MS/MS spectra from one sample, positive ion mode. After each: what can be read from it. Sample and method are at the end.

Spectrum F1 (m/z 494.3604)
other peaks, 0-10%: 323.354 198.054 476.353 [C25H51NO5P+] 350.268 451.315 [C23H48O6P+] 85.101 [C6H13+] 155.010 [C3H8O5P+] | main peaks, 10-100%: 494.359 [C25H53NO6P+ (precursor)] 322.349 [C22H44N+] 340.360 [C22H46NO+]
What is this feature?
Likely the lipid LPE O-20:1 (C25H52NO6P, [M+H]+). Estimated probability 0.82. RT 9.6 min.

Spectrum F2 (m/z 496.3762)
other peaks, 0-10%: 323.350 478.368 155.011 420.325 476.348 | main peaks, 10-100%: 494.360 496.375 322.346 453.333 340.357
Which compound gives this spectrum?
Ion formula C25H55NO6P+; adduct and structure open. RT 9.5 min.

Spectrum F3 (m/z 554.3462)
main peaks, 10-100%: 369.337 [C23H45O3+] 551.263 552.397 554.350 [C26H53NO9P+ (precursor)] 184.074 131.072 106.053 260.053 370.344 449.302 [C23H46O6P+]
Best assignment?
Tentatively the lipid LPS 20:0 (C26H52NO9P, [M+H]+). Estimated probability 0.58. RT 9.4 min.

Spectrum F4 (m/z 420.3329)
other peaks, 0-10%: 171.108 292.962 221.062 183.043 183.014 305.108 319.197 | main peaks, 10-100%: 171.138 [C10H19O2+] 337.208 401.347
Best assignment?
Likely Triethylene glycol bis(2-ethylhexanoate), CCCCC(CC)C(=O)OCCOCCOCCOC(=O)C(CC)CCCC or a close isomer (C22H42O6, [M+NH4]+). This scan alone may not settle the call. Estimated probability 0.70. RT 10.0 min.
Ranked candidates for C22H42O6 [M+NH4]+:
  0.33 Triethylene glycol bis(2-ethylhexanoate), CCCCC(CC)C(=O)OCCOCCOCCOC(=O)C(CC)CCCC
  0.67 other

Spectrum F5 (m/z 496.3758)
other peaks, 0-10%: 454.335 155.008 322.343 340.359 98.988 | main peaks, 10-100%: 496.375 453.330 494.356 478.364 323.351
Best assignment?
Ion formula C25H55NO6P+; adduct and structure open. This scan alone may not settle the call. RT 9.5 min.

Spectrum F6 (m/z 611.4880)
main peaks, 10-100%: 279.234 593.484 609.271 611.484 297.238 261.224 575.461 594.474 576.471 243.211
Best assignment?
Ion formula probably C36H67O7+. This scan alone may not settle the call. RT 10.0 min.

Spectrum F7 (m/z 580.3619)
main peaks, 10-100%: 395.353 [C25H47O3+] 578.420 580.355 [C28H55NO9P+ (precursor)] 184.073 [C5H15NO4P+] 562.353 [C28H53NO8P+] 104.110 155.010 [C3H8O5P+] 321.311 173.025 396.359
What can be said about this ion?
Likely the lipid LPS 22:1 (C28H54NO9P, [M+H]+). Estimated probability 0.86. RT 9.5 min.

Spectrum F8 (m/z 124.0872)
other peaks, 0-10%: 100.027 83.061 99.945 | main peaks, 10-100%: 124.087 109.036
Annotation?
Ion formula probably C6H10N3+. This scan alone may not settle the call. RT 9.5 min.

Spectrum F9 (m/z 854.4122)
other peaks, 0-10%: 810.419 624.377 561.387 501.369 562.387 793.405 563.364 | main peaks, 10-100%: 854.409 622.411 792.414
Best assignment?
Neutral losses: CO2 to 810.419. RT 9.9 min.

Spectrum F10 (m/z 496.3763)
other peaks, 0-10%: 340.357 [C22H46NO+] 155.009 [C3H8O5P+] 323.349 355.360 [C23H47O2+] 98.983 [H4O4P+] | main peaks, 10-100%: 496.375 [C25H55NO6P+ (precursor)] 494.359 453.335 [C23H50O6P+] 322.348 [C22H44N+] 478.368 [C25H53NO5P+]
What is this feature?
Ion formula C25H55NO6P+; adduct and structure open. Estimated probability 0.99. RT 9.5 min.

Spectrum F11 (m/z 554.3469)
main peaks, 10-100%: 369.337 [C23H45O3+] 184.075 552.395 551.266 552.263 370.343 536.333 [C26H51NO8P+] 554.350 [C26H53NO9P+ (precursor)] 104.108 [C5H14NO+] 543.807
What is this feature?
Tentatively the lipid LPS 20:0 (C26H52NO9P, [M+H]+). This scan alone may not settle the call. Estimated probability 0.56. RT 9.4 min.

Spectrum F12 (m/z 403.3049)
other peaks, 0-10%: 403.306 [C22H43O6+ (precursor)] 338.211 366.231 401.343 343.276 187.144 365.216 | main peaks, 10-100%: 171.138 [C10H19O2+] 172.141 337.207
Best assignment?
Ion C22H43O6+, likely [M+H]+ of C22H42O6; structure open. This scan alone may not settle the call. Estimated probability 0.73. RT 9.9 min.

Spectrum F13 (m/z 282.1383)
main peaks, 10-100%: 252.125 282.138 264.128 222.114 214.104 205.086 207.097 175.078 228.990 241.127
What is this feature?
Neutral losses: H2O to 264.128. RT 9.4 min.

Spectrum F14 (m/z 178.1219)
other peaks, 0-10%: 158.999 97.064 [C6H9O+] | main peaks, 10-100%: 178.123 [C11H16NO+ (precursor)] 119.051 [C8H7O+]
What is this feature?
Ion formula probably C11H16NO+. Estimated probability 0.57. RT 10.0 min.

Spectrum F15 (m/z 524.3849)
other peaks, 0-10%: 358.761 524.391 [C30H55NO4P+ (precursor)] 143.024 241.017 161.130 | main peaks, 10-100%: 142.026 [C2H9NO4P+] 383.368 [C28H47+] 359.244 147.118 [C11H15+] 384.373
Identity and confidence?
Ion formula probably C30H55NO4P+. Estimated probability 0.57. RT 9.6 min.

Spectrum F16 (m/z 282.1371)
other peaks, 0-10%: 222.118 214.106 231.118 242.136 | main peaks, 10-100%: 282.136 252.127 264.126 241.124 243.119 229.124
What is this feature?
Neutral losses: H2O to 264.126, CH2O to 252.127. Ranked ion formulas (unconfirmed): C14H21ClN3O+ (58% of fragment height). If right, neutral C14H20ClN3O, [M+H]+. If C14H21ClN3O+: assigned ions: 264.126 C14H19ClN3+, 252.127 C13H19ClN3+. RT 9.4 min.

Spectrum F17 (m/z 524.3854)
other peaks, 0-10%: 148.123 382.218 243.208 [C18H27+] 268.172 [C18H22NO+] 259.243 [C19H31+] | main peaks, 10-100%: 142.028 383.365 [C28H47+] 147.117 [C11H15+] 135.116 [C10H15+] 384.367
What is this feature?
Ion formula probably C30H55NO4P+. Estimated probability 0.72. RT 9.5 min.

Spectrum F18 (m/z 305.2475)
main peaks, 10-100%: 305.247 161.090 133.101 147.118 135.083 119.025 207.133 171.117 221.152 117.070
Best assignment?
Ion formula C20H33O2+; adduct and structure open. RT 9.8 min.

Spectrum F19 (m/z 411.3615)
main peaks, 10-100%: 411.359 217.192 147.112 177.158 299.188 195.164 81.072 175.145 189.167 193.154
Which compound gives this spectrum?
Ion formula C29H47O+; adduct and structure open. This scan alone may not settle the call. Much of the strong signal is not assigned to this ion. RT 9.7 min.

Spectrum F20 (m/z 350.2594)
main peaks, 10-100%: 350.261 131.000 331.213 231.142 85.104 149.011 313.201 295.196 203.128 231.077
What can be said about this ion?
Unknown. RT 9.5 min.

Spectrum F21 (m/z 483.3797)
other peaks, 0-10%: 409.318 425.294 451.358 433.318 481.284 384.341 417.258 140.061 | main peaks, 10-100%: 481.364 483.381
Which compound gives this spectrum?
Ion formula C30H52NaO3+; adduct and structure open. This scan alone may not settle the call. RT 9.9 min.

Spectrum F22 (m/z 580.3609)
main peaks, 10-100%: 395.350 [C25H47O3+] 578.414 184.073 [C5H15NO4P+] 580.365 [C28H55NO9P+ (precursor)] 104.105 [C5H14NO+] 562.351 [C28H53NO8P+] 396.347 [C24H46NO3+] 350.256 [C17H36NO6+] 125.000 [C2H6O4P+] 106.052
Annotation?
Tentatively the lipid LPS 22:1 (C28H54NO9P, [M+H]+). Estimated probability 0.58. RT 9.5 min.

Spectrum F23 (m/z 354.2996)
other peaks, 0-10%: 265.246 119.050 [C8H7O+] 199.072 245.231 118.080 247.246 121.105 | main peaks, 10-100%: 354.302 [C21H40NO3+ (precursor)] 116.070 [C5H10NO2+] 147.047
Annotation?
Ion C21H40NO3+, likely [M+H]+ of C21H39NO3; structure open. Class: Carboxylic acids and derivatives. Estimated probability 0.83. RT 9.7 min.
Ranked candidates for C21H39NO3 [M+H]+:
  0.31 N-Palmitoyl proline, CCCCCCCCCCCCCCCC(=O)N1CCCC1C(=O)O
  0.69 other

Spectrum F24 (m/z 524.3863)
other peaks, 0-10%: 524.381 [C30H55NO4P+ (precursor)] 147.118 [C11H15+] 83.086 [C6H11+] 133.098 507.351 105.071 [C8H9+] 137.058 | main peaks, 10-100%: 142.027 [C2H9NO4P+] 383.368 [C28H47+] 384.368
Which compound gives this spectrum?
Ion C30H55NO4P+, likely [M+H]+ of C30H54NO4P; structure open. Estimated probability 0.86. RT 9.5 min.
Ranked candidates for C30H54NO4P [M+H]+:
  0.09 CC(C)C(C)CCC(C)C1CCC2C3CC=C4CC(OP(=O)(O)OCCN)CCC4(C)C3CCC12C (in silico)
  0.04 CC(C)CCCCC(C)C1CCC2C3CC=C4CC(OP(=O)(O)OCCN)CCC4(C)C3CCC12C (in silico)
  0.87 other

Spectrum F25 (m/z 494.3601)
other peaks, 0-10%: 340.361 [C22H46NO+] 478.362 155.008 453.330 [C23H50O6P+] 420.322 [C22H47NO4P+] 451.309 198.053 [C5H13NO5P+] | main peaks, 10-100%: 494.360 [C25H53NO6P+ (precursor)] 322.347 [C22H44N+] 323.353
Which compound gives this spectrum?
Ion C25H53NO6P+, likely [M+H]+ of C25H52NO6P; structure open. Class: Glycerophospholipids. Estimated probability 0.93. RT 9.5 min.

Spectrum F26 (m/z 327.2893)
main peaks, 10-100%: 263.235 [C18H31O+] 281.249 [C18H33O2+] 268.299 245.231 109.101 [C8H13+] 81.069 [C6H9+] 97.103 [C7H13+] 83.084 149.130 327.290 [C20H39O3+ (precursor)]
What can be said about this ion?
Ion formula probably C20H39O3+. Estimated probability 0.84. RT 9.6 min.

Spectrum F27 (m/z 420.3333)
other peaks, 0-10%: 172.141 155.009 403.313 184.070 337.201 401.342 140.066 91.053 | main peaks, 10-100%: 171.138 [C10H19O2+] 183.044
Annotation?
Likely Triethylene glycol bis(2-ethylhexanoate), CCCCC(CC)C(=O)OCCOCCOCCOC(=O)C(CC)CCCC or a close isomer (C22H42O6, [M+NH4]+). This scan alone may not settle the call. Estimated probability 0.70. RT 9.9 min.
Ranked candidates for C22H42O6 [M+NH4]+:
  0.33 Triethylene glycol bis(2-ethylhexanoate), CCCCC(CC)C(=O)OCCOCCOCCOC(=O)C(CC)CCCC
  0.67 other

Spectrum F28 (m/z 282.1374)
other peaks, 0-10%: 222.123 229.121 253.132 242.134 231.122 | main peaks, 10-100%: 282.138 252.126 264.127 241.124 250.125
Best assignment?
Neutral losses: H2O to 264.127, CH2O to 252.126. Ranked ion formulas (unconfirmed): C14H21ClN3O+ (64% of fragment height). RT 9.5 min.

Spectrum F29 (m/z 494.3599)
other peaks, 0-10%: 340.357 [C22H46NO+] 453.333 [C23H50O6P+] 323.347 478.365 476.348 [C25H51NO5P+] 420.319 [C22H47NO4P+] 155.010 [C3H8O5P+] 75.043 [C3H7O2+] | main peaks, 10-100%: 494.361 [C25H53NO6P+ (precursor)] 322.346 [C22H44N+]
Best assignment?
Ion C25H53NO6P+, likely [M+H]+ of C25H52NO6P; structure open. Estimated probability 0.93. RT 9.5 min.

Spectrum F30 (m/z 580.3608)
main peaks, 10-100%: 395.351 [C25H47O3+] 578.417 184.075 580.363 [C28H55NO9P+ (precursor)] 562.346 [C28H53NO8P+] 104.107 [C5H14NO+] 475.315 [C25H48O6P+] 106.050 [C3H8NO3+] 514.347 [C24H53NO8P+] 88.039 [C3H6NO2+]
Identity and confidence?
Tentatively the lipid LPS 22:1 (C28H54NO9P, [M+H]+). Estimated probability 0.59. RT 9.5 min.

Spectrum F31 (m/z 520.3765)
other peaks, 0-10%: 383.365 349.374 79.050 511.301 | main peaks, 10-100%: 520.376 [C27H55NO6P+ (precursor)] 348.365 [C24H46N+] 142.028 366.372 [C24H48NO+] 518.361 502.366 [C27H53NO5P+]
Which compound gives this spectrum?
Likely the lipid LPE O-22:2 (C27H54NO6P, [M+H]+). This scan alone may not settle the call. Estimated probability 0.81. RT 9.7 min.

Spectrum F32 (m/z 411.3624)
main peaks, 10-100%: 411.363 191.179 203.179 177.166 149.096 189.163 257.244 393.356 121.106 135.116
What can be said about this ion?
Ion formula probably C29H47O+. RT 9.7 min.

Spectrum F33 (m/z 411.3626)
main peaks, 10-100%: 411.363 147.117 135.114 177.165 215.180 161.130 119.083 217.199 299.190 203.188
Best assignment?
Ion formula probably C29H47O+. Much of the strong signal is not assigned to this ion. RT 9.7 min.

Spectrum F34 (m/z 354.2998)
other peaks, 0-10%: 184.072 334.264 272.981 | main peaks, 10-100%: 116.072 [C5H10NO2+] 354.303 [C21H40NO3+ (precursor)] 265.252 [C18H33O+] 339.287 337.203 115.849 117.069 [C9H9+]
Which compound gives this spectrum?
Ion formula probably C21H40NO3+. Estimated probability 0.88. RT 9.8 min.

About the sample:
Sample origin: Mus musculus
Mass spectrometer: maXis
Health: NASH, HCC
Extract: ethanol-water (9:1)
Strain: C57Bl/6
Antibiotics: none
Material: feces
Method: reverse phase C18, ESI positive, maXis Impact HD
Time: 6 months
Treatment: normal chow diet
Title: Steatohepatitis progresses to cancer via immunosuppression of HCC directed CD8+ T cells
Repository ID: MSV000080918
